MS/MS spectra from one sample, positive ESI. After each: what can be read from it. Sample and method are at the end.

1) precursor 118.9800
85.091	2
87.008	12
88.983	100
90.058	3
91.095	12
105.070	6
Reads as inorganic or metal-containing ion. This scan alone may not settle the call. Retention time: 12.7 min.

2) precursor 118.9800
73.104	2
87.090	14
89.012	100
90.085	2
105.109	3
Reads as inorganic or metal-containing ion. This scan alone may not settle the call. Retention time: 12.7 min.

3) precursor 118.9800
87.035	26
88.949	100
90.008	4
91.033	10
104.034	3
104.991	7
Reads as inorganic or metal-containing ion. This scan alone may not settle the call. Retention time: 12.8 min.

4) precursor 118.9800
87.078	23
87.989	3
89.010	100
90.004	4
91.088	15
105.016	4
Reads as inorganic or metal-containing ion. This scan alone may not settle the call. Retention time: 12.8 min.

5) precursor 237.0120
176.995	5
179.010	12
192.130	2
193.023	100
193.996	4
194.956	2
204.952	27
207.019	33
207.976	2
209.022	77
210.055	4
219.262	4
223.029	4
Reads as inorganic or metal-containing ion. This scan alone may not settle the call. Retention time: 12.8 min.

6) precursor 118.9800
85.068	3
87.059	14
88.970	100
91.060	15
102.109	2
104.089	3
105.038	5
Reads as inorganic or metal-containing ion. This scan alone may not settle the call. Retention time: 12.9 min.

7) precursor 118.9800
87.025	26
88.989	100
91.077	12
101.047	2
Reads as inorganic or metal-containing ion. This scan alone may not settle the call. Retention time: 12.9 min.

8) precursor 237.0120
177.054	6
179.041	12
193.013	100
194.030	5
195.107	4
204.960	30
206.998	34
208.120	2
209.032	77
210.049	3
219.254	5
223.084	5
Reads as inorganic or metal-containing ion. This scan alone may not settle the call. Retention time: 12.9 min.

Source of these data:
Organism: Homo sapiens
Instrument: LTQ Orbitrap Velos (Thermo Scientific)
Material: maternal plasma
Study: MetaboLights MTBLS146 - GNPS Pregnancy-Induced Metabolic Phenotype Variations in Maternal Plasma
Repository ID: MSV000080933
